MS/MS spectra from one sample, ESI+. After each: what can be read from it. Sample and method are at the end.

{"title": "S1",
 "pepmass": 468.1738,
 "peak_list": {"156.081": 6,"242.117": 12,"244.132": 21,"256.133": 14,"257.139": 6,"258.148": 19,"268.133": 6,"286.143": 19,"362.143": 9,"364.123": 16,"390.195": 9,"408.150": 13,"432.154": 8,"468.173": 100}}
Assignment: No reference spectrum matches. Tentative formulas, best first: C17H31N3O10P+ (score 0.45, explains 95%). Neutral losses: 2 H2O to 432.154, C2H4O2 to 408.150. Low-mass fragments fit 156.081 C11H10N+. Elutes at 4.1 min.

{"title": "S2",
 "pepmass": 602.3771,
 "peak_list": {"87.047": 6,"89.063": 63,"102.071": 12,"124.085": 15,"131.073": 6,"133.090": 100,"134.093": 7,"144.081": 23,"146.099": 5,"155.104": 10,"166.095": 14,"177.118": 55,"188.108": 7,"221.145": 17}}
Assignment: Best ion formula, uncertain: C27H56NO13+. Some main peaks are unassigned, so the spectrum may be mixed. Elutes at 4.1 min.

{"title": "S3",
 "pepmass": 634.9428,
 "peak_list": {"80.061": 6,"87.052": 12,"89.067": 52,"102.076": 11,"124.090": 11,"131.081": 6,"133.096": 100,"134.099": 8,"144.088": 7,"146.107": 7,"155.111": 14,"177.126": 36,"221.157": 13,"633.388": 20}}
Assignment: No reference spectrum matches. Formula: undetermined. Low-mass fragments fit 131.081 C5H11N2O2+. Elutes at 4.2 min.

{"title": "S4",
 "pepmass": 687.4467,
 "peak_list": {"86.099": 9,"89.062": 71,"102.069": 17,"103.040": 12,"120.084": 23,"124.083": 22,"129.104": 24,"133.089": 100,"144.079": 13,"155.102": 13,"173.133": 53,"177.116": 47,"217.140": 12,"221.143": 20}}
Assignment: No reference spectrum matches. Formula: undetermined. Low-mass fragments fit 173.133 C13H17+. Elutes at 4.3 min.

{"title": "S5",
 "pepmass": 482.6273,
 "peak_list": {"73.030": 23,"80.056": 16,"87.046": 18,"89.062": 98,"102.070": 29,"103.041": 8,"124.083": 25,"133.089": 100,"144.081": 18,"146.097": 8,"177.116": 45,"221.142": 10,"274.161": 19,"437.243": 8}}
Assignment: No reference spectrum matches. Formula: undetermined. Low-mass fragments fit 146.097 C10H12N+, 144.081 C10H10N+. Elutes at 4.3 min.

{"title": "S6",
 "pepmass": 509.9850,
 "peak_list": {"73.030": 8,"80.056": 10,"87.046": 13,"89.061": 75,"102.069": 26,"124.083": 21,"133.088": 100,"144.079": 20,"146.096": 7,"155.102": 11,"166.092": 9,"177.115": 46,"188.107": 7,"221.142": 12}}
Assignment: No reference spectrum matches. Formula: undetermined. Low-mass fragments fit 146.096 C10H12N+, 73.030 C3H5O2+. Elutes at 4.3 min.

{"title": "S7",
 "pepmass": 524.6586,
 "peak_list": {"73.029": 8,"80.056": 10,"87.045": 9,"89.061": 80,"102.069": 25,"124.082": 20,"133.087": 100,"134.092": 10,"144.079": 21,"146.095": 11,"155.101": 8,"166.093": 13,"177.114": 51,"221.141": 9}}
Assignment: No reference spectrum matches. Formula: undetermined. Low-mass fragments fit 89.061 C4H9O2+, 73.029 C3H5O2+. Commonly read as 89.061 (polyethylene glycol unit), though other structures fit. Elutes at 4.3 min.

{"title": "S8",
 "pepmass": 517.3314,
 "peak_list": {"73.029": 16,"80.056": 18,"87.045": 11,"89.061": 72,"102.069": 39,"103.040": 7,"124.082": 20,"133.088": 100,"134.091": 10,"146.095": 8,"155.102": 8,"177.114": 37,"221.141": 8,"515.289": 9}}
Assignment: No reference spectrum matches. Formula: undetermined. Low-mass fragments fit 89.061 C4H9O2+, 87.045 C4H7O2+, 73.029 C3H5O2+. Commonly read as 89.061 (polyethylene glycol unit), though other structures fit. Elutes at 4.4 min.

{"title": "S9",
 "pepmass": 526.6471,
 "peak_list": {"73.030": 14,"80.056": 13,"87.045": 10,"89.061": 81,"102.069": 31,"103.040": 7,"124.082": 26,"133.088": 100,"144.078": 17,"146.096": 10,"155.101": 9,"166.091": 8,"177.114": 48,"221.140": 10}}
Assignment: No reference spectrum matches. Formula: undetermined. Low-mass fragments fit 89.061 C4H9O2+, 87.045 C4H7O2+, 73.030 C3H5O2+. Commonly read as 89.061 (polyethylene glycol unit), though other structures fit. Elutes at 4.4 min.

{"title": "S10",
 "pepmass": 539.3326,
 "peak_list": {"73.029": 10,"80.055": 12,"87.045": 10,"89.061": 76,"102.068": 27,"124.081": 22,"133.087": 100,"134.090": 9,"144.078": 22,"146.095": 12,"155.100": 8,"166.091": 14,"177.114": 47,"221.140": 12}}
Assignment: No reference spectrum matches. Formula: undetermined. Low-mass fragments fit 89.061 C4H9O2+, 87.045 C4H7O2+, 73.029 C3H5O2+. Commonly read as 89.061 (polyethylene glycol unit), though other structures fit. Elutes at 4.4 min.

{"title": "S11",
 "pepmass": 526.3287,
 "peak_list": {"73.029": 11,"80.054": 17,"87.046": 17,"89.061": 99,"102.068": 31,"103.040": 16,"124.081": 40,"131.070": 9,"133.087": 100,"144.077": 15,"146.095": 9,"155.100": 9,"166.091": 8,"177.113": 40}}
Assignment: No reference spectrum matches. Formula: undetermined. Low-mass fragments fit 89.061 C4H9O2+, 73.029 C3H5O2+. Commonly read as 89.061 (polyethylene glycol unit), though other structures fit. Elutes at 4.4 min.

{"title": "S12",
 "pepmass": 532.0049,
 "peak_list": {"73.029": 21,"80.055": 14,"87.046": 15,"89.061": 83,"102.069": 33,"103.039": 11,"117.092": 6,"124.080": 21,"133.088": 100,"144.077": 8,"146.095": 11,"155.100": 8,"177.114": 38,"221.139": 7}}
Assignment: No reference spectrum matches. Formula: undetermined. Low-mass fragments fit 117.092 C6H13O2+, 89.061 C4H9O2+, 73.029 C3H5O2+. Commonly read as 89.061 (polyethylene glycol unit), though other structures fit. Elutes at 4.4 min.

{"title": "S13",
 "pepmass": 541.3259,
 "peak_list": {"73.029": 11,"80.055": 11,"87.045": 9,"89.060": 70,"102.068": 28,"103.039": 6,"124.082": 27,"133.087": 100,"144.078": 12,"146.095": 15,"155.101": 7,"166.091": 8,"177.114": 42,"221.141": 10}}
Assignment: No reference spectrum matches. Formula: undetermined. Low-mass fragments fit 103.039 C4H7O3+, 89.060 C4H9O2+, 87.045 C4H7O2+, 73.029 C3H5O2+. Commonly read as 89.060 (polyethylene glycol unit), though other structures fit. Elutes at 4.4 min.

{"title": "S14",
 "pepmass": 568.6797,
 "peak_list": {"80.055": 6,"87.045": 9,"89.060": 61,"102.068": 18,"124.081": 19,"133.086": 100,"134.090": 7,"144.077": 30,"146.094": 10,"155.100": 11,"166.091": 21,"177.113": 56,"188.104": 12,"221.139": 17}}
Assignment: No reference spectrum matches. Formula: undetermined. Low-mass fragments fit 89.060 C4H9O2+, 87.045 C4H7O2+. Commonly read as 89.060 (polyethylene glycol unit), though other structures fit. Elutes at 4.4 min.

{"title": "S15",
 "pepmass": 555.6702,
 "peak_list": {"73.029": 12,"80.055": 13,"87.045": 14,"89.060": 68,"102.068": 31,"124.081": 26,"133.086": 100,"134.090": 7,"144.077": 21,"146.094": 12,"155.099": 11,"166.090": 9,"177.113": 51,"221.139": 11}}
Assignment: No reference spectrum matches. Formula: undetermined. Low-mass fragments fit 89.060 C4H9O2+, 87.045 C4H7O2+, 73.029 C3H5O2+. Commonly read as 89.060 (polyethylene glycol unit), though other structures fit. Elutes at 4.4 min.

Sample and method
Source: Homo sapiens
Mass spectrometer: maXis
Preparation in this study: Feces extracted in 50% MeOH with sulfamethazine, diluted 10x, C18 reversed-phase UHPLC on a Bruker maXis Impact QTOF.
Treatment: with buffer
Clinical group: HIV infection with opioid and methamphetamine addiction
Method: C18 RP-UHPLC, Bruker maXis Impact
Extract: 50% methanol
Material: feces
Data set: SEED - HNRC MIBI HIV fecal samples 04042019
